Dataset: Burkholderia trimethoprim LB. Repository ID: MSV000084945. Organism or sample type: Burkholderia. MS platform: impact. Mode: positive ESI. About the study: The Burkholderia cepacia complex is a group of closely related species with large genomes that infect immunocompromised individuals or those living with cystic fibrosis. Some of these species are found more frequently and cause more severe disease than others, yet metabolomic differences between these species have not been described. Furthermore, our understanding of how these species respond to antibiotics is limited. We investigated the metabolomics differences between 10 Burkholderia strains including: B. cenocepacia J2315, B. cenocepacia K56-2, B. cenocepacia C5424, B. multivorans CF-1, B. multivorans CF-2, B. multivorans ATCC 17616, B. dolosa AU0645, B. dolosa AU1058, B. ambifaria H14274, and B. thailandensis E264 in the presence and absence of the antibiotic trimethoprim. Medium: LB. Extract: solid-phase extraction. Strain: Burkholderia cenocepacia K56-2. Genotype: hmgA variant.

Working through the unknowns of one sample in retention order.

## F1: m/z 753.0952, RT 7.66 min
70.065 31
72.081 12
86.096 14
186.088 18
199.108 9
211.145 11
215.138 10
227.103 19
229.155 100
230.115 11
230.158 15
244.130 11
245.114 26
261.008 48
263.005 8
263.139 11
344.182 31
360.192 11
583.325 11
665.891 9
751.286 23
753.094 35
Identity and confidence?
Small ions: 86.096 C5H12N+, 72.081 C4H10N+, 70.065 C4H8N+. Commonly read as 70.065 (proline immonium), though other structures fit.

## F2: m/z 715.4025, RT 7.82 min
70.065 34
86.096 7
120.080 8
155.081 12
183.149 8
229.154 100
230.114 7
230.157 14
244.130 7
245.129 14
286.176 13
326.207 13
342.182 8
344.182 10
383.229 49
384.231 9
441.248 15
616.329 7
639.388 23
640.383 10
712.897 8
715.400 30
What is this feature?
Ion formula probably C36H55N6O9+.
Assigned peaks: 70.065: C4H8N+; 86.096: C5H12N+; 155.081: C7H11N2O2+; 229.154: C11H21N2O3+; 230.114: C9H16N3O4+; 245.129: C14H17N2O2+; 286.176: C13H24N3O4+; 326.207: C16H28N3O4+; 383.229: C18H31N4O5+; 715.400: precursor

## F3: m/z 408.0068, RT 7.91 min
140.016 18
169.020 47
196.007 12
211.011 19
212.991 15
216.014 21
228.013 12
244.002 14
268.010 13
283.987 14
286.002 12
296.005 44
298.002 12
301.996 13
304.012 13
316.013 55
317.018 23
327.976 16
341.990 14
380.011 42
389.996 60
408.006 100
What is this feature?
Mass differences fit H2O to 389.996, CO to 380.011.

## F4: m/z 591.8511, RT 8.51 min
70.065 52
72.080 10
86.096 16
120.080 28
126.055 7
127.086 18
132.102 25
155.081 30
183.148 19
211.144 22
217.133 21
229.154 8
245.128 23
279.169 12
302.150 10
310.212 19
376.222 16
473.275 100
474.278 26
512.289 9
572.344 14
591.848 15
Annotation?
Small ions: 155.081 C7H11N2O2+, 132.102 C6H14NO2+, 127.086 C6H11N2O+, 126.055 C6H8NO2+, 70.065 C4H8N+. Commonly read as 70.065 (proline immonium), though other structures fit.

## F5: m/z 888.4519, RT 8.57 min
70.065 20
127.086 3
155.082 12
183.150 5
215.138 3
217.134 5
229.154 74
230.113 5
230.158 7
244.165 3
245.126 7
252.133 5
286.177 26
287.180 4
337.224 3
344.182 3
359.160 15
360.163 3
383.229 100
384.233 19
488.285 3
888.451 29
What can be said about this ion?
Small ions: 155.082 C7H11N2O2+, 70.065 C4H8N+. Commonly read as 70.065 (proline immonium), though other structures fit.

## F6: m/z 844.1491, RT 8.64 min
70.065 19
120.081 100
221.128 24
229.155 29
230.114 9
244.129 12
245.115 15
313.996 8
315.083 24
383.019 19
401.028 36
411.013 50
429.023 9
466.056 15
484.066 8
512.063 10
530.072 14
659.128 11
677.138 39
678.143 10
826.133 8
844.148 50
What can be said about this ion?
Small ions: 70.065 C4H8N+. Commonly read as 70.065 (proline immonium), though other structures fit.

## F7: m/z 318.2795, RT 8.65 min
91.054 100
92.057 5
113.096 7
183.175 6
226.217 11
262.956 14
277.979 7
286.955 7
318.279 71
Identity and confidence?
C21H36NO+; most likely C21H36NO as [M]+. No structure assigned. Class: Benzene and substituted derivatives.
Possible structures for C21H36NO [M]+ (probability): 0.18 CCCCCCC(=O)CCCCC[N+](C)(C)Cc1ccccc1 (in silico); 0.82 something else
Assigned peaks: 91.054: C7H7+; 113.096: C7H13O+; 183.175: C12H23O+ (C9H13N lost); 226.217: C14H28NO+ (C7H8 lost); 318.279: precursor

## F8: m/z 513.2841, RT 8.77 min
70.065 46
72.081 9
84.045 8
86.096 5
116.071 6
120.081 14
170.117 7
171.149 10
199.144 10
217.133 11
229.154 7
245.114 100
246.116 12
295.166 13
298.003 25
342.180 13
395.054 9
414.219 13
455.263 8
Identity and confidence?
Small ions: 171.149 C9H19N2O+, 170.117 C9H16NO2+, 116.071 C5H10NO2+, 86.096 C5H12N+, 84.045 C4H6NO+, 72.081 C4H10N+, 70.065 C4H8N+. Commonly read as 70.065 (proline immonium), though other structures fit.

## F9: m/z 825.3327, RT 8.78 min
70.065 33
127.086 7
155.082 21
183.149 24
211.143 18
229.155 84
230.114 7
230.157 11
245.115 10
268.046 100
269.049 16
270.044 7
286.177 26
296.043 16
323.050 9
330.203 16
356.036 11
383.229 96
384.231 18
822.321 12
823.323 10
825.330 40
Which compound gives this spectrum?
Small ions: 127.086 C6H11N2O+, 70.065 C4H8N+. Commonly read as 70.065 (proline immonium), though other structures fit.

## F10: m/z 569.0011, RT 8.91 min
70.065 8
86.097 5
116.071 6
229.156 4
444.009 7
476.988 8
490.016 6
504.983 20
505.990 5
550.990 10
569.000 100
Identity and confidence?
Mass differences fit H2O to 550.990, CH2O2 + H2O to 504.983. Small ions: 116.071 C5H10NO2+, 70.065 C4H8N+. Commonly read as 70.065 (proline immonium), though other structures fit.

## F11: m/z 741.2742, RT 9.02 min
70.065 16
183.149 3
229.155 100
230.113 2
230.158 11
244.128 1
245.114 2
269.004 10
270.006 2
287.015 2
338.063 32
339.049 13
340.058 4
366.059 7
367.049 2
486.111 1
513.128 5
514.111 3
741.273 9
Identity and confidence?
Small ions: 70.065 C4H8N+. Commonly read as 70.065 (proline immonium), though other structures fit.

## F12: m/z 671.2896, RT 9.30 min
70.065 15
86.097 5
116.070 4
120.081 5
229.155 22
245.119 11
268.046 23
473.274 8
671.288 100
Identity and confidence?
Small ions: 116.070 C5H10NO2+, 86.097 C5H12N+, 70.065 C4H8N+. Commonly read as 86.097 (leucine or isoleucine immonium), 70.065 (proline immonium), though other structures fit.

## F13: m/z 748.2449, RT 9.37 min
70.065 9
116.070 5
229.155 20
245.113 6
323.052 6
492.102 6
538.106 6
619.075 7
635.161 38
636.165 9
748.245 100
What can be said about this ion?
Small ions: 116.070 C5H10NO2+, 70.065 C4H8N+. Commonly read as 70.065 (proline immonium), though other structures fit.

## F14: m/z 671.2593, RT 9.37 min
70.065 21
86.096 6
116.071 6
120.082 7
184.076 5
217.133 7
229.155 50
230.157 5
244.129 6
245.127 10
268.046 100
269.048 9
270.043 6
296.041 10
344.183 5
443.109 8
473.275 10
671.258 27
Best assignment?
Small ions: 116.071 C5H10NO2+, 70.065 C4H8N+. Commonly read as 70.065 (proline immonium), though other structures fit.

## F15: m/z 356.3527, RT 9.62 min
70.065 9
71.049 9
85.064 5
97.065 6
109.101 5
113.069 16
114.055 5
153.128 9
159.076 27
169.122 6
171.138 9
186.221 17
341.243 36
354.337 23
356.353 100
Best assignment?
Ion formula probably C22H46NO2+. A better scan would help confirm this.

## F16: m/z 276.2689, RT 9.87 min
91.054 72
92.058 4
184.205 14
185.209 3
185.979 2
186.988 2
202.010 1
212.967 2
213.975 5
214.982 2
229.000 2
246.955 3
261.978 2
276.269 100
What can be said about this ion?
Ion formula probably C19H34N+. The call may need more than this one scan.
Possible structures for C19H34N [M]+ (probability): 0.34 Benzyl-dimethyl-decylammonium, CCCCCCCCCC[N+](C)(C)Cc1ccccc1; 0.66 something else
Assigned peaks: 91.054: C7H7+ (C12H27N lost); 184.205: C12H26N+ (C7H8 lost); 276.269: precursor

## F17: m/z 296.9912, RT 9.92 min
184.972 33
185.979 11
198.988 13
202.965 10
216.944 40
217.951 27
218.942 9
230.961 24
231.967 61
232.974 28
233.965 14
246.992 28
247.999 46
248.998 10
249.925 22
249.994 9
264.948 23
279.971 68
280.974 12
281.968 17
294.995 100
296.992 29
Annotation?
Likely inorganic or metal-containing ion.

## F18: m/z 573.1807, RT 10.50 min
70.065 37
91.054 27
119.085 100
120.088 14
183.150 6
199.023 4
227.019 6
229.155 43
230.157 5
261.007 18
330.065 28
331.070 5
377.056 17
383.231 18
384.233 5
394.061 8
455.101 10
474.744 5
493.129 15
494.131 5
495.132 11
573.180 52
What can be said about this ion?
Mass differences fit C6H6 to 495.132. Small ions: 119.085 C9H11+, 91.054 C7H7+, 70.065 C4H8N+. Commonly read as 91.054 (benzyl or tropylium), 70.065 (proline immonium), though other structures fit.

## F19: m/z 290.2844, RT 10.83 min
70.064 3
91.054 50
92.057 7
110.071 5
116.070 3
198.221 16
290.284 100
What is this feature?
Likely benzyl-dimethyl-undecylazanium, CCCCCCCCCCC[N+](C)(C)Cc1ccccc1 or a close isomer (C20H36N, [M]+). Class: Benzene and substituted derivatives.
Possible structures for C20H36N [M]+ (probability): 0.72 benzyl-dimethyl-undecylazanium, CCCCCCCCCCC[N+](C)(C)Cc1ccccc1; 0.28 something else
Assigned peaks: 70.064: C4H8N+; 91.054: C7H7+ (C13H29N lost); 198.221: C13H28N+ (C7H8 lost); 290.284: precursor

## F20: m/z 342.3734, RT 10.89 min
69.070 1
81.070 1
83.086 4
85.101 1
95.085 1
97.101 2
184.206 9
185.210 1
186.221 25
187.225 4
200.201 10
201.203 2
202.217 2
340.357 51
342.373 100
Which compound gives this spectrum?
C22H48NO+; most likely C22H48NO as [M]+. No structure assigned.

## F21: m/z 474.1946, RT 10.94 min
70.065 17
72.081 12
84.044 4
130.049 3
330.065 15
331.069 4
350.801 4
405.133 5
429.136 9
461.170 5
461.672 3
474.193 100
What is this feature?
Mass differences fit C2H7N to 429.136. Small ions: 84.044 C4H6NO+, 72.081 C4H10N+, 70.065 C4H8N+. Commonly read as 84.044 (glutamate or glutamine fragment), 70.065 (proline immonium), though other structures fit.

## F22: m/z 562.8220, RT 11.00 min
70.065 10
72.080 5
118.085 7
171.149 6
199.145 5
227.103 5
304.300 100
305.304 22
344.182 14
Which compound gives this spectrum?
Small ions: 171.149 C9H19N2O+, 72.080 C4H10N+.
